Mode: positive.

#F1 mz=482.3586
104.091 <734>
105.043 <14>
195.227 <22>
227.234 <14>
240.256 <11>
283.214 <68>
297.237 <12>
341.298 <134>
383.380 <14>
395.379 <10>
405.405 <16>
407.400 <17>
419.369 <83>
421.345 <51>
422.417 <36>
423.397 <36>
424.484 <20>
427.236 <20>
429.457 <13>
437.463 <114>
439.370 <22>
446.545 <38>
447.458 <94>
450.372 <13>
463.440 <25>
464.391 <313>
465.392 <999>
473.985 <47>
Ion formula C24H53NO6P+; adduct and structure open. This scan alone may not settle the call. Eluted at 1220 s.

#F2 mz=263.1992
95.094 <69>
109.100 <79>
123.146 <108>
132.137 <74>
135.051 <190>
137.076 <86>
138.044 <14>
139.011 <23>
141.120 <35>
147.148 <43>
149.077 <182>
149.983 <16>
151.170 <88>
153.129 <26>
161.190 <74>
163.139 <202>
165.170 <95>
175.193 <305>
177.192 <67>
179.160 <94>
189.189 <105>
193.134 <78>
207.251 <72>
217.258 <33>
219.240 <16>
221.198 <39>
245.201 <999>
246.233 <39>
Ion formula C17H27O2+; adduct and structure open. This scan alone may not settle the call. Much of the strong signal is not assigned to this ion. Eluted at 1234 s.

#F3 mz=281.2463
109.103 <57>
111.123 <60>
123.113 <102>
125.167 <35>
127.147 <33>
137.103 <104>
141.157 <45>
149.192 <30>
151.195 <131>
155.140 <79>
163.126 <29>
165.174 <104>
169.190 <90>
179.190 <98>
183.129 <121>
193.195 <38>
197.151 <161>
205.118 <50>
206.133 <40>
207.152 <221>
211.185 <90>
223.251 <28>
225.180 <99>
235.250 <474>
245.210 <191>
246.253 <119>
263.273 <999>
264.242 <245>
Ion formula probably C18H33O2+. This scan alone may not settle the call. Much of the strong signal is not assigned to this ion. Eluted at 1254 s.

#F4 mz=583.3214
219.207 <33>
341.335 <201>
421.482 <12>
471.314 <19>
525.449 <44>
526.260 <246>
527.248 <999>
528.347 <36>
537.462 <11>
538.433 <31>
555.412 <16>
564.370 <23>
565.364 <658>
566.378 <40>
Ion formula C32H48NaO8+; adduct and structure open. This scan alone may not settle the call. Much of the strong signal is not assigned to this ion. Eluted at 1216 s.

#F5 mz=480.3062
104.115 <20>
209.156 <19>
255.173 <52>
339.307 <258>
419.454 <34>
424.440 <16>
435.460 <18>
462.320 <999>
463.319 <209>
Ion formula C23H47NO7P+; adduct and structure open. This scan alone may not settle the call. Much of the strong signal is not assigned to this ion. Eluted at 1256 s.

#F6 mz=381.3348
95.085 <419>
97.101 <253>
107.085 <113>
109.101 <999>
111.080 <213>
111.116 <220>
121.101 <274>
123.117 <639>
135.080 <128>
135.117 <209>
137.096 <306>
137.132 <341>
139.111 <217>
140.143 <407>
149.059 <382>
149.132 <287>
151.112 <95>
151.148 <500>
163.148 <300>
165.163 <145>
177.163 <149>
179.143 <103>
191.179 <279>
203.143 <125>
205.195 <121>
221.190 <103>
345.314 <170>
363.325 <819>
Precursor loses H2O to 363.325, 2 H2O to 345.314. Fragment formulas: 363.325 C24H43O2+, 151.148 C11H19+, 123.117 C9H15+, 109.101 C8H13+. Ion C24H45O3+, likely [M+H]+ of C24H44O3; structure open. (p = 0.80). Eluted at 1254 s.

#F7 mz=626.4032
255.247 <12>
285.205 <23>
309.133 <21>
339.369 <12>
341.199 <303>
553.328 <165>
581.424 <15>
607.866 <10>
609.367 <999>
Ion formula C37H56NO7+; adduct and structure open. This scan alone may not settle the call. Eluted at 1247 s.

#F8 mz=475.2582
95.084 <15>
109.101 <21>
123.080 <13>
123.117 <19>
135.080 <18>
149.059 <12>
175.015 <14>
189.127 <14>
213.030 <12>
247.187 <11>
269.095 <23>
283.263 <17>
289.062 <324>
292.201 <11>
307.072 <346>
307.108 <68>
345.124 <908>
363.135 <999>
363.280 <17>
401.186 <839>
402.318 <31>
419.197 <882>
Precursor loses C4H8 to 419.197. Tentative formulas, best first: C27H40O5P+, score 0.20. Eluted at 1240 s.

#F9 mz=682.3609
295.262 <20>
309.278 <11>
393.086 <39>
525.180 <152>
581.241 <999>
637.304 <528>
Precursor loses C2H7N to 637.304. Tentative formulas, best first: C31H56NO15+, score 0.77. Under C31H56NO15+: peaks explained: 637.304 C29H49O15+, 581.241 C25H41O15+, 525.180 C21H33O15+. Eluted at 1267 s.

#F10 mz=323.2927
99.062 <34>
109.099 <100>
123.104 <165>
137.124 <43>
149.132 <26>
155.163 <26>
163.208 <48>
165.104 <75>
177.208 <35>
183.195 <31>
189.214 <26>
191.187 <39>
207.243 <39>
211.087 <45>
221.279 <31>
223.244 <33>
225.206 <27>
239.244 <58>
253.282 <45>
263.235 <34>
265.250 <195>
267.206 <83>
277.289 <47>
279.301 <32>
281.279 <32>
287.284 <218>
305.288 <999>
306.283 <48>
Ion formula probably C21H39O2+. This scan alone may not settle the call. Much of the strong signal is not assigned to this ion. Eluted at 1235 s.

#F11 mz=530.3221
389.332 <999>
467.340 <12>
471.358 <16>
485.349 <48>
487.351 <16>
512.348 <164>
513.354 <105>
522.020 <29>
Ion formula probably C27H49NO7P+. (p = 0.58). Eluted at 1225 s.

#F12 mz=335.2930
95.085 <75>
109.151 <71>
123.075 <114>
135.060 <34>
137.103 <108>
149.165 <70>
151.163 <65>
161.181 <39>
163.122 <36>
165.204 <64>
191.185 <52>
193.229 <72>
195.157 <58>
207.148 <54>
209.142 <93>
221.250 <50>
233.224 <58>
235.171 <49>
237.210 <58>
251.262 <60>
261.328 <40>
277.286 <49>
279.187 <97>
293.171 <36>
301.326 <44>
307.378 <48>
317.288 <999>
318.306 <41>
Ion formula probably C22H39O2+. This scan alone may not settle the call. Much of the strong signal is not assigned to this ion. Eluted at 1240 s.

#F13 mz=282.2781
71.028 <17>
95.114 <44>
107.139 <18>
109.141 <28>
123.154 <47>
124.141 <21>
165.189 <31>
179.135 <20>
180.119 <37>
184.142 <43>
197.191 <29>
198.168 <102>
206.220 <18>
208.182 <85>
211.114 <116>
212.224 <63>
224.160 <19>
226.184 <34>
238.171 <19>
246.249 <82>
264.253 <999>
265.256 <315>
Ion formula probably C18H36NO+. Eluted at 1253 s.

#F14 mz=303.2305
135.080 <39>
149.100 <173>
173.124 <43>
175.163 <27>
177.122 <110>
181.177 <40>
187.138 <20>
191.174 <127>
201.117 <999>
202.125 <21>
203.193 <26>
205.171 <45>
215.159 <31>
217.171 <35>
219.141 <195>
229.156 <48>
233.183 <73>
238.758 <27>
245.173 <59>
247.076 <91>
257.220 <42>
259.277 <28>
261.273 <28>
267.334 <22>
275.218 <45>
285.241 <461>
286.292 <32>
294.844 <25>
Ion formula C20H31O2+; adduct and structure open. This scan alone may not settle the call. Eluted at 1222 s.

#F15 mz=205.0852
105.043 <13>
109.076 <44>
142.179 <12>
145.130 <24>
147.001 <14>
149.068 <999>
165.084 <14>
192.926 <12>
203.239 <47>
Ion formula probably C12H13O3+. This scan alone may not settle the call. Much of the strong signal is not assigned to this ion. Eluted at 1229 s.

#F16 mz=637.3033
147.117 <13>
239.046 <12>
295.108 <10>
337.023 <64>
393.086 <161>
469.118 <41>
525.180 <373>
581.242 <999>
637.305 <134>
Precursor loses C4H8 to 581.242. Ion formula probably C33H51O8P2+. This ion alone may not settle the call. (p = 0.68). Eluted at 1244 s.

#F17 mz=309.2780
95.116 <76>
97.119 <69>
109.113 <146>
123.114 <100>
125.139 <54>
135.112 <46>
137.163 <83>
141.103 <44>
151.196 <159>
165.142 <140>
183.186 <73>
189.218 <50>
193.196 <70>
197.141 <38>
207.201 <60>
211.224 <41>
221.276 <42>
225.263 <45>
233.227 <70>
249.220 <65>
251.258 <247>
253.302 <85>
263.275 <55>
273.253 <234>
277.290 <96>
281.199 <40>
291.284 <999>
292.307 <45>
Ion formula probably C20H37O2+. This scan alone may not settle the call. Much of the strong signal is not assigned to this ion. Eluted at 1264 s.

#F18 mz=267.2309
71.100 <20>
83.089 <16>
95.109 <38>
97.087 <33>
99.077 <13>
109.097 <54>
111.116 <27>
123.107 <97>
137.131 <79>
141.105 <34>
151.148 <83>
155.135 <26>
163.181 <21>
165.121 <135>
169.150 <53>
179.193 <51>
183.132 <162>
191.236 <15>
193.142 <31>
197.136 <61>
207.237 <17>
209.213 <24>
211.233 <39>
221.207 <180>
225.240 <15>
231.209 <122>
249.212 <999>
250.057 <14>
Ion formula C17H31O2+; adduct and structure open. This scan alone may not settle the call. Much of the strong signal is not assigned to this ion. Eluted at 1226 s.

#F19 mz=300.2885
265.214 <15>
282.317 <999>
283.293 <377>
Ion formula C18H38NO2+; adduct and structure open. Much of the strong signal is not assigned to this ion. Eluted at 1230 s.

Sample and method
Organism or sample type: Homo sapiens
Instrument: LTQ Orbitrap Velos
Time: 0 h
Method: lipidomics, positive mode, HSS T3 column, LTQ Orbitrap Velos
Treatment: icMERS-CoV infection
Extract: MPLEx chloroform phase (lipids)
Material: primary human microvascular endothelial cells
Title: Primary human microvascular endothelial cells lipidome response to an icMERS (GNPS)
Keywords: omics, lipidomics, MERS-CoV
Accession: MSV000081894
